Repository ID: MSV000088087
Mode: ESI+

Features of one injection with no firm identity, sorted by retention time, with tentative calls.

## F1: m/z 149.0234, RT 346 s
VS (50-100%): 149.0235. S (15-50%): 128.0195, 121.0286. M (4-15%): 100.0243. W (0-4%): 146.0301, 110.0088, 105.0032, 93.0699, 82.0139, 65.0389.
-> Losses from the precursor: CO to 121.0286. Ion formula C8H5O3+; adduct and structure open. A better scan would help confirm this.

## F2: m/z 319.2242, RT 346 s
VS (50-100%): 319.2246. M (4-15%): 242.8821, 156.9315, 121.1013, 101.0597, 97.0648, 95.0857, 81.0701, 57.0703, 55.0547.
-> Likely formula C18H32O3 ([M+Na]+, ion C18H32NaO3+). A better scan would help confirm this.

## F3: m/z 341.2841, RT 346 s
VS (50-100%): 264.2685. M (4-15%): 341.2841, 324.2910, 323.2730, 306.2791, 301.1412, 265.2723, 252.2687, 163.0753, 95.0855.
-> Losses from the precursor: H2O to 323.2730. Best ion formula, uncertain: C24H37O+. A better scan would help confirm this. Some main peaks are unassigned, so the spectrum may be mixed.

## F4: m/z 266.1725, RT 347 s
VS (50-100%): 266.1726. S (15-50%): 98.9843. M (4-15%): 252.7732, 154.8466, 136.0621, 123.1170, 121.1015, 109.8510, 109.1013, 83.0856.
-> Ion formula C13H25NNaO3+; adduct and structure open. This ion alone may not settle the call.

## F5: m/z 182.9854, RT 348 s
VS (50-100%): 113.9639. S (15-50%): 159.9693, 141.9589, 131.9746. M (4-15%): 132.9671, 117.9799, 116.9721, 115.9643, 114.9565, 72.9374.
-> Likely inorganic or metal-containing ion.

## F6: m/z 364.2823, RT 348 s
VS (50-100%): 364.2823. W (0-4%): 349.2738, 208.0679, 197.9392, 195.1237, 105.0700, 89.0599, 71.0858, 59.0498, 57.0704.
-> Ion formula C20H39NNaO3+; adduct and structure open. This ion alone may not settle the call.

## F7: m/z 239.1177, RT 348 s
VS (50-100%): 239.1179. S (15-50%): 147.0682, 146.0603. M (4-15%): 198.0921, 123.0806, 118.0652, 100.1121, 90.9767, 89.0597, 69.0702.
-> Likely formula C15H14N2O ([M+H]+, ion C15H15N2O+). A better scan would help confirm this.

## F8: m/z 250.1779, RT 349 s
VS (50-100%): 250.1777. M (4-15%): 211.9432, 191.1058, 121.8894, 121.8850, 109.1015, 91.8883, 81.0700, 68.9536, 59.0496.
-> Losses from the precursor: C3H9N to 191.1058. Ion formula C13H25NNaO2+; adduct and structure open. This ion alone may not settle the call.

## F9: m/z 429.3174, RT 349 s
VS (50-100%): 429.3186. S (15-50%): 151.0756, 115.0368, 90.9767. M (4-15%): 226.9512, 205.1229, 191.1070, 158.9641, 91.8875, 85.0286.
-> Likely formula C22H46O6 ([M+Na]+, ion C22H46NaO6+). A better scan would help confirm this.

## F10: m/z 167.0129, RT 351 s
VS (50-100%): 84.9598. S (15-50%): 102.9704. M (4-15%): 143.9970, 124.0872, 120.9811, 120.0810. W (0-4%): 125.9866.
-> Likely inorganic or metal-containing ion.

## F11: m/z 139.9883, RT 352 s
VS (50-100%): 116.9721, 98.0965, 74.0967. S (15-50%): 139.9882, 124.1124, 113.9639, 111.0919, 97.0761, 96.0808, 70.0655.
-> Likely inorganic or metal-containing ion. A better scan would help confirm this.

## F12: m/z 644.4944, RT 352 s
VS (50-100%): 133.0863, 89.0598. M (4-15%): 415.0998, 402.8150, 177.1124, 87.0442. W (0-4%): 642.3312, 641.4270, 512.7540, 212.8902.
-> Peaks explained: 177.1124 C8H17O4+, 133.0863 C6H13O3+, 89.0598 C4H9O2+. Likely formula C32H66O11 ([M+NH4]+, ion C32H70NO11+). Likely class: Organooxygen compounds.
Possible structures for C32H66O11 [M+NH4]+ (probability): CCCCCCCCCCCCOCCOCCOCCOCCOCCOCCOCCOCCOCCOCCO, p=37%; CC(C)CC(C)CC(CC(C)C)OCCOCCOCCOCCOCCOCCOCCOCCOCCOCCO, p=6%; CCCCCCCCCCC(C)OCCOCCOCCOCCOCCOCCOCCOCCOCCOCCO (in silico), p=4%; something else, p=53%

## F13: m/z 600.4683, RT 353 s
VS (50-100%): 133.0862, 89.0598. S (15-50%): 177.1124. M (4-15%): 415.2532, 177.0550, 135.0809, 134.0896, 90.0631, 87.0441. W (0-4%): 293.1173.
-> Fragments: 177.1124 C8H17O4+, 133.0862 C6H13O3+, 89.0598 C4H9O2+. [M+NH4]+ of C30H62O10; probably Polidocanol, CCCCCCCCCCCCOCCOCCOCCOCCOCCOCCOCCOCCOCCO or a near isomer. Likely class: Organooxygen compounds.
Possible structures for C30H62O10 [M+NH4]+ (probability): Polidocanol, CCCCCCCCCCCCOCCOCCOCCOCCOCCOCCOCCOCCOCCO, p=83%; something else, p=17%

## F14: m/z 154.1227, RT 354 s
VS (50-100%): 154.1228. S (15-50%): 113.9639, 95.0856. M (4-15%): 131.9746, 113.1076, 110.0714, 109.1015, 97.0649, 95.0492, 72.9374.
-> Losses from the precursor: CH3NO to 109.1015, C3H9N to 95.0492. Peaks explained: 109.1015 C8H13+, 97.0649 C6H9O+, 95.0856 C7H11+, 95.0492 C6H7O+. Best ion formula, uncertain: C9H16NO+.

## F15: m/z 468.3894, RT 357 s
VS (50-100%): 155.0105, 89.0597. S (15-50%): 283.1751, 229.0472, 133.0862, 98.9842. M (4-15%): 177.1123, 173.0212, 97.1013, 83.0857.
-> Peaks explained: 283.1751 C12H27O7+, 97.1013 C7H13+, 83.0857 C6H11+. Likely formula C24H50O7 ([M+NH4]+, ion C24H54NO7+). Likely class: Organooxygen compounds.
Possible structures for C24H50O7 [M+NH4]+ (probability): Hexaethylene glycol monododecyl ether, CCCCCCCCCCCCOCCOCCOCCOCCOCCOCCO, p=16%; CCCCCCCC(CCCC)OCCOCCOCCOCCOCCOCCO, p=6%; CCCCCCCCCCC(C)OCCOCCOCCOCCOCCOCCO (in silico), p=5%; something else, p=73%

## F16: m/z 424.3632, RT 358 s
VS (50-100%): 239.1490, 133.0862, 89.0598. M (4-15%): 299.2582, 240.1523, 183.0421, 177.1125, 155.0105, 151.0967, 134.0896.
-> Fragments: 239.1490 C10H23O6+, 151.0967 C6H15O4+. [M+NH4]+ of C22H46O6; a weak lead is Laureth-5, CCCCCCCCCCCCOCCOCCOCCOCCOCCO or something close to it. Likely class: Organooxygen compounds.
Possible structures for C22H46O6 [M+NH4]+ (probability): Laureth-5, CCCCCCCCCCCCOCCOCCOCCOCCOCCO, p=57%; CCCCCCCCCCC(C)OCCOCCOCCOCCOCCO, p=4%; something else, p=39%

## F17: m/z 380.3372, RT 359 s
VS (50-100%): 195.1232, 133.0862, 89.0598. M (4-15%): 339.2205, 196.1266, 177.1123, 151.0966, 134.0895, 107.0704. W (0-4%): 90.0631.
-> Fragment formulas: 195.1232 C8H19O5+, 151.0966 C6H15O4+, 107.0704 C4H11O3+. [M+NH4]+ of C20H42O5; a weak lead is 3,6,9,12-Tetraoxatetracosan-1-ol, CCCCCCCCCCCCOCCOCCOCCOCCO or something close to it.
Possible structures for C20H42O5 [M+NH4]+ (probability): 3,6,9,12-Tetraoxatetracosan-1-ol, CCCCCCCCCCCCOCCOCCOCCOCCO, p=69%; 2-[2-[2-(2-dodecan-2-yloxyethoxy)ethoxy]ethoxy]ethanol, CCCCCCCCCCC(C)OCCOCCOCCOCCO, p=9%; 2-[2-[2-(2-dodecan-3-yloxyethoxy)ethoxy]ethoxy]ethanol, CCCCCCCCCC(CC)OCCOCCOCCOCCO, p=6%; something else, p=16%

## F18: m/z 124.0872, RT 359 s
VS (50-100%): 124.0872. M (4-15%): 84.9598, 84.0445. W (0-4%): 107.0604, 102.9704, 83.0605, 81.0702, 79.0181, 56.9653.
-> Losses from the precursor: NH3 to 107.0604. Peaks explained: 107.0604 C6H7N2+, 83.0605 C4H7N2+. Best ion formula, uncertain: C6H10N3+.

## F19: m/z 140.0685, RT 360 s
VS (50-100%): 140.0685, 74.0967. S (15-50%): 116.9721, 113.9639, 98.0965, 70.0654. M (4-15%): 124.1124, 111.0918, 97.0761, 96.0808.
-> Low-mass fragments fit 70.0654 C4H8N+. Formula: undetermined. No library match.

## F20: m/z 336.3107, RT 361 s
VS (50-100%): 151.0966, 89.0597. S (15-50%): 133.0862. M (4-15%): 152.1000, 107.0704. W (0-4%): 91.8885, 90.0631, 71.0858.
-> Main product ions: 151.0966 C6H15O4+, 107.0704 C4H11O3+. [M+NH4]+ of C18H38O4; probably Triethylene Glycol Monododecyl Ether, CCCCCCCCCCCCOCCOCCOCCO or a near isomer. Likely class: Organooxygen compounds.
Possible structures for C18H38O4 [M+NH4]+ (probability): Triethylene Glycol Monododecyl Ether, CCCCCCCCCCCCOCCOCCOCCO, p=78%; 2-[2-(2-dodecan-2-yloxyethoxy)ethoxy]ethanol, CCCCCCCCCCC(C)OCCOCCOCCO, p=5%; 2-[2-(2-dodecan-3-yloxyethoxy)ethoxy]ethanol, CCCCCCCCCC(CC)OCCOCCOCCO, p=4%; something else, p=13%

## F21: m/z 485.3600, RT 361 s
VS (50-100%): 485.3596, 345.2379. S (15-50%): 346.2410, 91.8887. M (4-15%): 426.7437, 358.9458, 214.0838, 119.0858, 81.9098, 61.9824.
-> Ion formula C29H50NaO4+; adduct and structure open. This ion alone may not settle the call.

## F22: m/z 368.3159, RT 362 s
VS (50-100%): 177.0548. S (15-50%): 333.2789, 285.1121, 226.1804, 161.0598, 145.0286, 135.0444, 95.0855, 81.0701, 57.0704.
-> Losses from the precursor: H2O + NH3 to 333.2789. Assigned ions: 333.2789 C22H37O2+, 226.1804 C13H24NO2+, 135.0444 C8H7O2+, 95.0855 C7H11+, 81.0701 C6H9+, 57.0704 C4H9+. Likely formula C22H38O3 ([M+NH4]+, ion C22H42NO3+).
Possible structures for C22H38O3 [M+NH4]+ (probability): 3,4-Dimethyl-5-pentyl-2-furanundecanoic acid, CCCCCc1oc(CCCCCCCCCCC(=O)O)c(C)c1C, p=10%; CCCCCCCc1oc(CCCCCCCCC(=O)O)c(C)c1C (in silico), p=5%; something else, p=85%

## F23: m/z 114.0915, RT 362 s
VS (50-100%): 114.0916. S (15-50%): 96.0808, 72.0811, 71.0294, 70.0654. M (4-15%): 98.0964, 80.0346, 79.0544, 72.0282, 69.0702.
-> Losses from the precursor: H2O to 96.0808, H2O + NH3 to 79.0544, C2H2O to 72.0811, CH3NO to 69.0702. Fragment formulas: 72.0811 C4H10N+, 70.0654 C4H8N+. Ion formula C6H12NO+; adduct and structure open.

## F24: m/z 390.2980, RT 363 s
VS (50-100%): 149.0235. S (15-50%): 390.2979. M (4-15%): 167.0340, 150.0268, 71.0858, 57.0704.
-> Fragments: 71.0858 C5H11+, 57.0704 C4H9+. Best ion formula, uncertain: C22H41NNaO3+.

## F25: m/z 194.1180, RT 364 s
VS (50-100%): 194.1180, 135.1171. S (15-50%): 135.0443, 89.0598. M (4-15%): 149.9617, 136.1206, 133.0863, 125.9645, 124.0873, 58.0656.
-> Losses from the precursor: C3H9N to 135.0443. Main product ions: 135.1171 C10H15+, 135.0443 C8H7O2+, 58.0656 C3H8N+. Best ion formula, uncertain: C11H16NO2+.
Possible structures (probability): (3-carboxyphenyl)methyl-trimethylazanium, C[N+](C)(C)Cc1cccc(C(=O)O)c1 as [M]+, p=30%; (4-carboxyphenyl)methyl-trimethylazanium, C[N+](C)(C)Cc1ccc(C(=O)O)cc1 as [M]+, p=17%; 1,3-Benzodioxolylbutanamine, CCC(N)Cc1ccc2c(c1)OCO2 as [M+H]+, p=7%; something else, p=46%

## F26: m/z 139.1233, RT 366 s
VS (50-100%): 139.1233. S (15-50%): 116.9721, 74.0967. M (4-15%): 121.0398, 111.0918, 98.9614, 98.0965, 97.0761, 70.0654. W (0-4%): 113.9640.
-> Losses from the precursor: C2H4 to 111.0918, C3H6 to 97.0761. Best ion formula, uncertain: C8H15N2+. A better scan would help confirm this.

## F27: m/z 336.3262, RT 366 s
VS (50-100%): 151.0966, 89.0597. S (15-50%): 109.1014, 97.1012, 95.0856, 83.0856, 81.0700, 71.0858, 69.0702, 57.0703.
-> Ion formula C22H42NO+; adduct and structure open. A better scan would help confirm this.

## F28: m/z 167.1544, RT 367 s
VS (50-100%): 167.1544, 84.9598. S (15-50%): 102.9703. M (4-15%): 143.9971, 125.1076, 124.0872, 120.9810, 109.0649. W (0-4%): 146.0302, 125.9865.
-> Best ion formula, uncertain: C10H19N2+. This spectrum alone may not be enough to confirm it. Some main peaks are unassigned, so the spectrum may be mixed.

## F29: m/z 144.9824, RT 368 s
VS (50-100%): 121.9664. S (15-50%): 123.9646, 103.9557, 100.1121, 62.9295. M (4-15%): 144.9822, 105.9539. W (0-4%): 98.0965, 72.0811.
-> Likely inorganic or metal-containing ion.

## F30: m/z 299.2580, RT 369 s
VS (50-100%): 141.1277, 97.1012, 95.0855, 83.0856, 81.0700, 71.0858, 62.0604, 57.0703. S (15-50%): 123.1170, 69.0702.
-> Peaks explained: 81.0700 C6H9+, 71.0858 C5H11+, 57.0703 C4H9+. Likely formula C18H34O3 ([M+H]+, ion C18H35O3+).
Possible structures for C18H34O3 [M+H]+ (probability): 9-Oxooctadecanoic acid, CCCCCCCCCC(=O)CCCCCCCC(=O)O, p=46%; 10-Oxooctadecanoic acid, CCCCCCCCC(=O)CCCCCCCCC(=O)O, p=5%; FA 18:1+1O, CCCCCCCCC1OC1CCCCCCCC(=O)O, p=4%; something else, p=45%

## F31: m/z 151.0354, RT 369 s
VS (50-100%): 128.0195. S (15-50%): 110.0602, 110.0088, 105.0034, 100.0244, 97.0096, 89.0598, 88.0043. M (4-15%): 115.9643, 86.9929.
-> Likely magnesium adduct ion: MgC5H7N2O2+. A better scan would help confirm this.

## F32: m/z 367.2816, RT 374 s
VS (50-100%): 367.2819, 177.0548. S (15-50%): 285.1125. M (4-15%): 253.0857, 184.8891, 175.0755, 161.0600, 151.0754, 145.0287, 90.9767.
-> Ion formula C20H40NaO4+; adduct and structure open. This ion alone may not settle the call.

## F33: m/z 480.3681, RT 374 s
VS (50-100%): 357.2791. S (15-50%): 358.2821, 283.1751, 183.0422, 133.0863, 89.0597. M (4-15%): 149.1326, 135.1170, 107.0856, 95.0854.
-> Main product ions: 149.1326 C11H17+, 135.1170 C10H15+, 95.0854 C7H11+. Likely formula C28H46O5 ([M+NH4]+, ion C28H50NO5+). Some main peaks are unassigned, so the spectrum may be mixed.

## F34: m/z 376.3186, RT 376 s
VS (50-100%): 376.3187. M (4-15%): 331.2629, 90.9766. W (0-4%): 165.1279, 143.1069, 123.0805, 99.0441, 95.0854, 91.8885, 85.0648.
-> Low-mass fragments fit 165.1279 C11H17O+, 143.1069 C8H15O2+, 123.0805 C8H11O+, 99.0441 C5H7O2+, 95.0854 C7H11+. Formula: undetermined. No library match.
